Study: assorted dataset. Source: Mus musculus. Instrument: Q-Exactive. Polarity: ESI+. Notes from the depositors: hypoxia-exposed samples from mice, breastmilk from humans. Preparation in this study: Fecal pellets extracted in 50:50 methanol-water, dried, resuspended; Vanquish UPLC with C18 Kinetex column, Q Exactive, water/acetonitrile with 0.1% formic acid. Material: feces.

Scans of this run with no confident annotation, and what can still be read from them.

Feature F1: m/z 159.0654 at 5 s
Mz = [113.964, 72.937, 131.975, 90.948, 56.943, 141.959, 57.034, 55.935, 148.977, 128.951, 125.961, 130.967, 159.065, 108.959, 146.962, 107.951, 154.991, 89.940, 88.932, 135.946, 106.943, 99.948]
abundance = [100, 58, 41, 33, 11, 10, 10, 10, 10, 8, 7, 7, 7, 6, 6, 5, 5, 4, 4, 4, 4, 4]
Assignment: Tentative composition C7H11O4+. May be an in-source fragment. Much of the strong signal is not assigned to this ion.

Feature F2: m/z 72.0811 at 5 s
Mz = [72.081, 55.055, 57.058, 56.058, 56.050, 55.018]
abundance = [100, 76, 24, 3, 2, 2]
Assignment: Tentative composition C4H10N+. (p = 0.87).
Fragment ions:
55.055 C4H7+ (NH3 lost)
72.081 C4H10N+ (precursor)

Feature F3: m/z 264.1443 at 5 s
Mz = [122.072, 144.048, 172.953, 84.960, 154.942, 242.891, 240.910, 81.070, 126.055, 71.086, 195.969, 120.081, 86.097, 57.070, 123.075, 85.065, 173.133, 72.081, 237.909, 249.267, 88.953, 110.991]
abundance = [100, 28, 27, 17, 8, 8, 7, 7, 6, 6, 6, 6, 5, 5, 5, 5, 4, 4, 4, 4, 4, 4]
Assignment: Tentative composition C11H22NO6+. This spectrum alone may not be enough to confirm it.

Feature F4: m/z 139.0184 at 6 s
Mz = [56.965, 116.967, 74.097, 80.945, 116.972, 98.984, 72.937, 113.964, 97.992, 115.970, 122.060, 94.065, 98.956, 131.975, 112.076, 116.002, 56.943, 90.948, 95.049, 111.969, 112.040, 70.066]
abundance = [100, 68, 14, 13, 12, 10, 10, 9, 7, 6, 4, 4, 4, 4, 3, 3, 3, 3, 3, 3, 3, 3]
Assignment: Reads as calcium adduct ion (CaC4H7N2O+). (p = 0.55)

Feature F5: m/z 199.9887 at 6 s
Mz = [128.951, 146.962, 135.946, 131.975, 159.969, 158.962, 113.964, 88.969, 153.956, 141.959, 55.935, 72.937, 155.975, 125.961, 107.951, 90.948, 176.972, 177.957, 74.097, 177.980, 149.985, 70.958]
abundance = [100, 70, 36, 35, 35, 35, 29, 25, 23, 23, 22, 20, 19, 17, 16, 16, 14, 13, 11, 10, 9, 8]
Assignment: Likely inorganic or metal-containing ion. (p = 0.80)

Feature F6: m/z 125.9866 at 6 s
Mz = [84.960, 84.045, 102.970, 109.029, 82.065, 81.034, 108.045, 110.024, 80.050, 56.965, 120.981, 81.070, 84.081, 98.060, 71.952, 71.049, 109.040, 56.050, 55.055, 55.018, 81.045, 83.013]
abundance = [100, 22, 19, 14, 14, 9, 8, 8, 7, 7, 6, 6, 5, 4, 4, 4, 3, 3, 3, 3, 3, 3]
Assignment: Reads as calcium adduct ion (CaC3H4NO2+). (p = 0.65)

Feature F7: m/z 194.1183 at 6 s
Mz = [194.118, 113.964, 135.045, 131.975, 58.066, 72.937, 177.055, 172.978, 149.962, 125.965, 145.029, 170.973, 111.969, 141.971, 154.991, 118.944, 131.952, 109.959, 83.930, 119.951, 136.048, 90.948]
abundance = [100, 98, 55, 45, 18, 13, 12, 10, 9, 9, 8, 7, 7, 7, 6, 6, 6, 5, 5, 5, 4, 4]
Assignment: Likely formula C11H15NO2 ([M+H]+, ion C11H16NO2+). Much of the strong signal is not assigned to this ion.

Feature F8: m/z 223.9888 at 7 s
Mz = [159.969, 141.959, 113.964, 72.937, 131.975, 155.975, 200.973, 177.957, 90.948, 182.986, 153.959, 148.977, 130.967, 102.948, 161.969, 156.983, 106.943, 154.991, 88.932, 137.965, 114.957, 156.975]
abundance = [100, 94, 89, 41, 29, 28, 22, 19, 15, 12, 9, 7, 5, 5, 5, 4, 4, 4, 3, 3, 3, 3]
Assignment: Likely inorganic or metal-containing ion. (p = 0.80)

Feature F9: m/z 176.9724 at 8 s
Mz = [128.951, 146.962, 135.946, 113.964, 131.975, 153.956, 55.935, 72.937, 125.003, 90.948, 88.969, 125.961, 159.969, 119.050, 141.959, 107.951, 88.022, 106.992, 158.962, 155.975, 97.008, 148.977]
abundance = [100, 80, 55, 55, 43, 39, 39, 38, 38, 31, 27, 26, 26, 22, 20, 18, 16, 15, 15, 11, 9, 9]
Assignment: Likely inorganic or metal-containing ion. (p = 0.80)

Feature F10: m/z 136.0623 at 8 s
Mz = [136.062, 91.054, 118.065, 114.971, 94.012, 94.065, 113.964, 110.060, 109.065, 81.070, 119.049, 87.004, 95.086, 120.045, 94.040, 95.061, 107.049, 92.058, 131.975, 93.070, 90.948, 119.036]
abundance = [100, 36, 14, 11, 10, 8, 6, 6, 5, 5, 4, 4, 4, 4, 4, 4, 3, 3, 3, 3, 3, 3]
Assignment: Tentative composition C5H6N5+.

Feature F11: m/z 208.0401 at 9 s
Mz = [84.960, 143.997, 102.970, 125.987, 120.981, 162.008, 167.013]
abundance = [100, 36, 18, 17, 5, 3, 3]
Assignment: Reads as calcium adduct ion (CaC7H10N3O2+). (p = 0.80)

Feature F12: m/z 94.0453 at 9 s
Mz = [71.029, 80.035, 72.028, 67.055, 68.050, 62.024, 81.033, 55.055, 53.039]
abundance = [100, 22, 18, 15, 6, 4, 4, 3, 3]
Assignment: Unknown.

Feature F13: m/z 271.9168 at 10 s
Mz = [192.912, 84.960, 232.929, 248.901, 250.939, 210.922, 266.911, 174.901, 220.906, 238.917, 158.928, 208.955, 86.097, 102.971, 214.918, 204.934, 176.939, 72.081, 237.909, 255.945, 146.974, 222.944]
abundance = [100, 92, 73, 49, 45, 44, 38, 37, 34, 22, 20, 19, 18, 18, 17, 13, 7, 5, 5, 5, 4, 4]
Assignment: Likely inorganic or metal-containing ion. (p = 0.80)

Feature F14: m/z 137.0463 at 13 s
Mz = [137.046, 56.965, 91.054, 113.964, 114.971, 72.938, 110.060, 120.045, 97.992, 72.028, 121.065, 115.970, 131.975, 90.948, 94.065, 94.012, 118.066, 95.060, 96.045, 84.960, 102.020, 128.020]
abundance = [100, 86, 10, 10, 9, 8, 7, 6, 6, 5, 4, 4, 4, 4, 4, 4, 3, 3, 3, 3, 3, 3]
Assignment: Tentative composition C5H5N4O+. This scan alone may not settle the call.

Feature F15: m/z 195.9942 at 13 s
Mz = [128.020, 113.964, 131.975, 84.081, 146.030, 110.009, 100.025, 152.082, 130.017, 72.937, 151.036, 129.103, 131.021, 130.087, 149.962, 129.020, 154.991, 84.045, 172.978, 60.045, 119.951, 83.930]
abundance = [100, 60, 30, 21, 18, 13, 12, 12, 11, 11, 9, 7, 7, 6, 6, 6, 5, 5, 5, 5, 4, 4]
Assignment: Likely inorganic or metal-containing ion. This scan alone may not settle the call. (p = 0.76)

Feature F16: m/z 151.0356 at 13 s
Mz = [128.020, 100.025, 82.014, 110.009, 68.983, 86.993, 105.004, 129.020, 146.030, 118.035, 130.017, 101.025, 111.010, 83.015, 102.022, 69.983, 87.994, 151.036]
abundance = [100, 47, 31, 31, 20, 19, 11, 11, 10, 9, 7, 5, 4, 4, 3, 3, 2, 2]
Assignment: Reads as magnesium adduct ion (MgC5H7N2O2+). (p = 0.79)

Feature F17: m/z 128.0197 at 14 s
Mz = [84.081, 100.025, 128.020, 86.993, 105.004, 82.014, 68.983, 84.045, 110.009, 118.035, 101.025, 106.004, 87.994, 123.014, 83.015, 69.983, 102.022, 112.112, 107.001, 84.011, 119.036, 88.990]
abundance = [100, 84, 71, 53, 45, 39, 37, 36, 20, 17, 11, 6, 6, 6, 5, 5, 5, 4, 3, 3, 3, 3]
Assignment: Reads as magnesium adduct ion (MgC3H6NO3+). (p = 0.86)

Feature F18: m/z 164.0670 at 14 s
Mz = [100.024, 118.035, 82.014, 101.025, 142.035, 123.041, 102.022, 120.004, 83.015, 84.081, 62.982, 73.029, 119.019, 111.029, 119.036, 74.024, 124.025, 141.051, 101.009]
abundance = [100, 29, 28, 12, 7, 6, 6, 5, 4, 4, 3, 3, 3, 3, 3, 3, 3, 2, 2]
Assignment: Reads as magnesium adduct ion (MgC6H10N3O+). (p = 0.87)

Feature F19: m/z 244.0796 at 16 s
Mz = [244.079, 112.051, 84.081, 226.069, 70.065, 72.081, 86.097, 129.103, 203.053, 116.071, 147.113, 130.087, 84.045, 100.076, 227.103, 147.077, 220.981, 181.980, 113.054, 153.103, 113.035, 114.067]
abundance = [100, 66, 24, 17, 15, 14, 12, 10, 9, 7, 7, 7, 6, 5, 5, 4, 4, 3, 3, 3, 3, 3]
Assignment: Likely formula C8H15NO6 ([M+Na]+, ion C8H15NNaO6+). Class: Organooxygen compounds. (p = 0.86).
Structure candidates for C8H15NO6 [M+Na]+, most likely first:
0.25 N-acetylglucosamine, CC(=O)NC1C(O)OC(CO)C(O)C1O
0.14 CN(C=O)C1C(O)OC(CO)C(O)C1O
0.09 N-Acetyl-D-Mannosamine, CC(=O)NC(C=O)C(O)C(O)C(O)CO
0.52 something else
Fragment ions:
70.065 C4H8N+
72.081 C4H10N+
84.045 C4H6NO+
84.081 C5H10N+
86.097 C5H12N+
100.076 C5H10NO+
116.071 C5H10NO2+
130.087 C6H12NO2+
203.053 C6H12NaO6+ (C2H3N lost)
226.069 C8H13NNaO5+ (H2O lost)
244.079 C8H15NNaO6+ (precursor)

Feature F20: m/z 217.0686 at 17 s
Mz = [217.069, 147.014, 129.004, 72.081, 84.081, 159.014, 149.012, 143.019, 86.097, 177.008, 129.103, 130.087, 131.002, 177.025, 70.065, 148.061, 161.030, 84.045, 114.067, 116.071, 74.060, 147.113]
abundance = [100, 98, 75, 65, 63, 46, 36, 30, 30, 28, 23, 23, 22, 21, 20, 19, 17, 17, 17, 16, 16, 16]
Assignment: Small ions: 148.061 C5H10NO4+, 114.067 C4H8N3O+, 84.045 C4H6NO+, 74.060 C3H8NO+, 70.065 C4H8N+.

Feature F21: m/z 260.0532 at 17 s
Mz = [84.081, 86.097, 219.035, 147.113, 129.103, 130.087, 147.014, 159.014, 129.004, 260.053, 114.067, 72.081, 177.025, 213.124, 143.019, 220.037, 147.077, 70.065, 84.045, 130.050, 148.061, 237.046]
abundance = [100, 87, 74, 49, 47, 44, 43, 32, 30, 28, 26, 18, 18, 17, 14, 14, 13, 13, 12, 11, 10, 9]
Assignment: Tentative composition C6H15NO8P+. This spectrum alone may not be enough to confirm it.

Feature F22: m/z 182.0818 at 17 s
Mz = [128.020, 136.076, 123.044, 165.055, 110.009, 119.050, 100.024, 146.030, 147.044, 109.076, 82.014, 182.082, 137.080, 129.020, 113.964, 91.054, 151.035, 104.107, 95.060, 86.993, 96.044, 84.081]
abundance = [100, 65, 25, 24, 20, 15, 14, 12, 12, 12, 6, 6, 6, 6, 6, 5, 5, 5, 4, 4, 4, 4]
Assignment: [M+H]+ of C9H11NO3, probably Tyrosine, NC(Cc1ccc(O)cc1)C(=O)O. Much of the strong signal is not assigned to this ion.
